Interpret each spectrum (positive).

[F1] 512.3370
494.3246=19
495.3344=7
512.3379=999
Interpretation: Ion formula probably C31H46NO5+. This scan alone may not settle the call. It comes off at 328 s.

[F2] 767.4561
141.0183=364 [C6H5O4+]
159.0290=138 [C6H7O5+]
161.1329=93 [C12H17+]
163.1484=127 [C12H19+]
177.1647=149 [C13H21+]
189.1638=168 [C14H21+]
193.1599=101 [C13H21O+]
201.1641=110 [C15H21+]
203.1804=313 [C15H23+]
215.1801=113 [C16H23+]
217.1954=226 [C16H25+]
221.1907=124 [C15H25O+]
229.1960=94 [C17H25+]
247.2070=156 [C17H27O+]
383.3303=102 [C27H43O+]
405.3514=147 [C30H45+]
423.3637=999 [C30H47O+]
424.3648=317
425.3737=104
441.3728=917 [C30H49O2+]
442.3766=271
599.3895=135
Interpretation: Likely Soyasaponin IV, CC1(C)CC(O)C2(C)CCC3(C)C(=CCC4C5(C)CCC(OC6OC(C(=O)O)C(O)C(O)C6OC6OCC(O)C(O)C6O)C(C)(CO)C5CCC43C)C2C1 or a close isomer (C41H66O13, [M+H]+). It comes off at 326 s.
Candidates for C41H66O13 [M+H]+, with the chance of each: Soyasaponin IV, CC1(C)CC(O)C2(C)CCC3(C)C(=CCC4C5(C)CCC(OC6OC(C(=O)O)C(O)C(O)C6OC6OCC(O)C(O)C6O)C(C)(CO)C5CCC43C)C2C1 31% | CC1(C)CC(O)C2(C)CCC3(C)C(=CCC4C5(C)CCC(OC6OC(C(=O)O)C(O)C(O)C6OC6OC(CO)C(O)C6O)C(C)(CO)C5CCC43C)C2C1 5% | other 64%

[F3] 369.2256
105.0699=50 [C8H9+]
107.0861=66 [C8H11+]
119.0869=73 [C9H11+]
133.1020=68 [C10H13+]
145.1014=73 [C11H13+]
147.1172=49 [C11H15+]
157.1010=53 [C12H13+]
159.1170=106 [C12H15+]
171.1180=59 [C13H15+]
173.1324=44 [C13H17+]
185.1340=54 [C14H17+]
199.1492=89 [C15H19+]
211.1489=37 [C16H19+]
213.1638=128 [C16H21+]
227.1798=55
239.1808=53
241.1986=40
247.1686=48 [C14H24NaO2+]
254.2034=41
337.2499=38
355.2630=427
369.2252=999 [precursor]
Interpretation: Composition C18H34NaO6+; not identified further. Another ion of the same compound would help confirm this. It comes off at 271 s.

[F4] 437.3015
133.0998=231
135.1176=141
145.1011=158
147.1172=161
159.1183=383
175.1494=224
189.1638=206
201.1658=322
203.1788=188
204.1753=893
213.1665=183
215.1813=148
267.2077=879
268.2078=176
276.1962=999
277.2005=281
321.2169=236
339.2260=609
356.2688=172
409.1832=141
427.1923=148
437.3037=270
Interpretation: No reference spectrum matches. No formula scored well. By mass alone: 159.1183 C12H15+, 147.1172 C11H15+, 135.1176 C10H15+. It comes off at 309 s.

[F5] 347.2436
81.0722=214
93.0709=254 [C7H9+]
95.0865=407 [C7H11+]
107.0860=175 [C8H11+]
109.1021=347 [C8H13+]
119.0863=148 [C9H11+]
121.1017=329 [C9H13+]
123.1176=148 [C9H15+]
131.0858=224 [C10H11+]
133.1023=284 [C10H13+]
135.1179=224 [C10H15+]
145.1020=217 [C11H13+]
147.1176=156 [C11H15+]
155.1073=141 [C9H15O2+]
159.1177=159 [C12H15+]
167.1077=173 [C10H15O2+]
239.1798=146
247.2054=217 [C17H27O+]
265.2156=181
275.2007=654 [C18H27O2+ (loss of H8O4)]
293.2113=999 [C18H29O3+ (loss of 3 H2O)]
294.2146=144
Interpretation: Ion C18H35O6+, likely [M+H]+ of C18H34O6; structure open. It comes off at 271 s.
Candidates for C18H34O6 [M+H]+, with the chance of each: Phloionic acid, O=C(O)CCCCCCCC(O)C(O)CCCCCCCC(=O)O 30% | other 70%

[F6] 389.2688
105.0708=151 [C8H9+]
107.0862=89 [C8H11+]
119.0865=78 [C9H11+]
121.1020=82 [C9H13+]
131.0863=92 [C10H11+]
133.1019=237 [C10H13+]
135.1175=142 [C10H15+]
145.1019=176 [C11H13+]
147.1177=180 [C11H15+]
159.1176=631 [C12H15+]
161.1334=192 [C12H17+]
173.1333=181 [C13H17+]
177.1279=95 [C12H17O+]
185.1329=100 [C14H17+]
195.1385=93 [C12H19O2+]
199.1487=182 [C15H19+]
213.1645=147 [C16H21+]
319.2423=83
337.2535=224
355.2635=999
356.2676=175
373.2747=183
Interpretation: Composition C24H37O4+; not identified further. It comes off at 294 s.

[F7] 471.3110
119.0860=185 [C9H11+]
121.1016=229 [C9H13+]
133.1026=221 [C10H13+]
145.1014=235 [C11H13+]
147.1177=285 [C11H15+]
149.1329=188 [C11H17+]
159.1177=400 [C12H15+]
161.1338=256 [C12H17+]
163.1479=272 [C12H19+]
173.1338=358 [C13H17+]
175.1489=256 [C13H19+]
187.1484=335 [C14H19+]
191.1443=199 [C13H19O+]
355.2638=541 [C24H35O2+]
411.2220=316
429.2325=722
430.2341=184
431.2774=902
432.2802=237
447.2430=999
448.2462=268
465.2537=596
Interpretation: Ion C29H43O5+, likely [M+H]+ of C29H42O5; structure open. This scan alone may not settle the call. It comes off at 297 s.

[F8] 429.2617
95.0840=70
107.0862=78 [C8H11+]
110.0723=75
121.1011=54 [C9H13+]
123.0462=135
133.1002=60
135.1169=48 [C10H15+]
143.0882=51
147.1139=45
149.0593=68 [C7H10NaO2+]
157.1005=57
159.1154=65
161.1325=47 [C12H17+]
177.1278=48 [C12H17O+]
197.1348=64 [C15H17+]
211.1506=48 [C16H19+]
213.1639=65
310.2675=85 [C23H34+•]
411.2903=57
427.2377=53
427.3008=55
429.2623=999 [precursor]
Interpretation: Ion formula probably C24H38NaO5+. This scan alone may not settle the call. It comes off at 291 s.
Candidates for C24H38O5 [M+Na]+, with the chance of each: 3-alpha-7-beta-12-keto, CC(CCC(=O)O)C1CCC2C3C(O)CC4CC(O)CCC4(C)C3CC(=O)C12C 14% | other 86%

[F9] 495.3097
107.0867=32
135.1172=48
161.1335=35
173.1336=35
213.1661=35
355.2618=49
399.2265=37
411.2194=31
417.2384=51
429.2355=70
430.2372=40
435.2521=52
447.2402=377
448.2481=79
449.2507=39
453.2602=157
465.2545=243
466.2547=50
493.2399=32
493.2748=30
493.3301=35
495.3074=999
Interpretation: Composition C29H44NaO5+; not identified further. Another ion of the same compound would help confirm this. It comes off at 308 s.

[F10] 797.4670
141.0189=466 [C6H5O4+]
145.0508=115 [C6H9O4+]
159.0294=179 [C6H7O5+]
163.0607=207 [C6H11O5+]
163.1505=88
189.1656=99 [C14H21+]
191.1789=86
203.1805=282 [C15H23+]
207.1765=105 [C14H23O+]
215.1799=102 [C16H23+]
217.1963=193 [C16H25+]
219.1744=91 [C15H23O+]
221.1915=145 [C15H25O+]
229.1951=85 [C17H25+]
233.1896=95
247.2061=102 [C17H27O+]
405.3507=159
423.3626=999 [C30H47O+]
424.3655=354
441.3729=774 [C30H49O2+]
442.3758=283
599.3945=103 [C36H55O7+]
Interpretation: [M+H]+ of C42H68O14; a weak lead is Soyasaponin III, CC1(C)CC(O)C2(C)CCC3(C)C(=CCC4C5(C)CCC(OC6OC(C(=O)O)C(O)C(O)C6OC6OC(CO)C(O)C(O)C6O)C(C)(CO)C5CCC43C)C2C1 or something close to it. It comes off at 323 s.
Candidates for C42H68O14 [M+H]+, with the chance of each: Soyasaponin III, CC1(C)CC(O)C2(C)CCC3(C)C(=CCC4C5(C)CCC(OC6OC(C(=O)O)C(O)C(O)C6OC6OC(CO)C(O)C(O)C6O)C(C)(CO)C5CCC43C)C2C1 69% | CC1(C)CC2C3=CCC4C5(C)CCC(OC6OC(C(=O)O)C(O)C(O)C6OC6OC(CO)C(O)C(O)C6O)C(C)(CO)C5CCC4(C)C3(C)CCC2(C)CC1O 7% | other 24%

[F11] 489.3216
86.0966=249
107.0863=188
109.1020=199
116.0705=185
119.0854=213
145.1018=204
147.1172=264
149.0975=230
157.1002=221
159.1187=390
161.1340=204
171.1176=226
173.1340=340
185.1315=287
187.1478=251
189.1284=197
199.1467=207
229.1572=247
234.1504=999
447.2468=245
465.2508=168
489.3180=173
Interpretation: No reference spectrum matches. No formula scored well. By mass alone: 173.1340 C13H17+, 171.1176 C13H15+, 161.1340 C12H17+, 159.1187 C12H15+, 149.0975 C10H13O+, 147.1172 C11H15+, 145.1018 C11H13+, 116.0705 C5H10NO2+, 109.1020 C8H13+, 107.0863 C8H11+, 86.0966 C5H12N+. Commonly read as 86.0966 (leucine or isoleucine immonium), though other structures fit. It comes off at 284 s.

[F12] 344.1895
81.0692=55 [C6H9+]
91.0559=49 [C7H7+]
95.0864=47 [C7H11+]
105.0696=64 [C8H9+]
111.0269=65 [C6H7S+]
119.0845=58
135.1199=76
139.0209=105 [C7H7OS+]
147.1200=66 [C8H19S+]
154.1619=50
155.1447=86 [C10H19O+]
161.1360=51 [C9H21S+]
212.1473=63 [C12H22NS+]
222.1867=594 [C14H24NO+]
223.1875=88
239.1474=999 [C14H23OS+]
240.1507=200
240.1967=61 [C14H26NO2+]
241.1411=73
280.1713=63
284.1689=47 [C15H26NO2S+ (loss of C2H4O2)]
344.1923=131 [precursor]
Interpretation: Ion formula probably C17H30NO4S+. It comes off at 300 s.

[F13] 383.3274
72.0818=141 [C4H10N+]
81.0708=79 [C6H9+]
84.0826=39
93.0692=37
95.0876=113
107.0839=43
119.0879=46
121.1018=63 [C9H13+]
123.1178=34
133.1039=35
135.1177=52 [C10H15+]
143.0883=35
147.1177=48 [C11H15+]
149.1334=33
161.1325=49 [C12H17+]
217.1960=33
330.2829=60 [C22H36NO+ (loss of 2 H2O + NH3)]
348.2902=999 [C22H38NO2+ (loss of H2O + NH3)]
349.2934=277
365.3158=489 [C22H41N2O2+ (loss of H2O)]
366.3206=85
381.2618=60
Interpretation: Ion C22H43N2O3+, likely [M+H]+ of C22H42N2O3; structure open. It comes off at 288 s.

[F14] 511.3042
95.0864=58 [C7H11+]
107.0884=77
109.1017=49 [C8H13+]
121.1023=104 [C9H13+]
135.1183=51 [C10H15+]
145.1014=52 [C11H13+]
149.0992=49
159.1164=59
163.1489=51 [C12H19+]
175.1493=118 [C13H19+]
185.1343=50 [C14H17+]
201.1603=52
203.1452=84 [C14H19O+]
275.1650=58
431.2461=82 [C25H35O6+ (loss of C4H9Na)]
437.3040=50 [C27H42NaO3+ (loss of C2H2O3)]
455.3136=57 [C27H44NaO4+ (loss of C2O2)]
469.2926=85 [C27H42NaO5+ (loss of C2H2O)]
508.2668=92
509.2871=438
509.3894=52
511.3036=999 [precursor]
Interpretation: Ion formula probably C29H44NaO6+. It comes off at 312 s.

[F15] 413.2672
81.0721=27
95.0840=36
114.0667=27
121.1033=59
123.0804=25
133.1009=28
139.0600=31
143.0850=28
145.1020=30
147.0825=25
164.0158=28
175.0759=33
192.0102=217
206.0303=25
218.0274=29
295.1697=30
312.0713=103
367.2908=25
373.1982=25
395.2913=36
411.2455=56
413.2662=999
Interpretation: Composition C24H38NaO4+; not identified further. This scan alone may not settle the call. It comes off at 273 s.

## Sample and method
Species: Mus musculus
Instrument: maXis
Health: healthy
Time: day 15
Method: C18 reverse phase, positive ESI, Bruker maXis Impact
Sex: male
Material: feces
Treatment: Salmonella infection
Extract: 50% methanol
Dataset: SEED - Mouse Fecal Samples
Tags: mouse, fecal, CMI, SEED
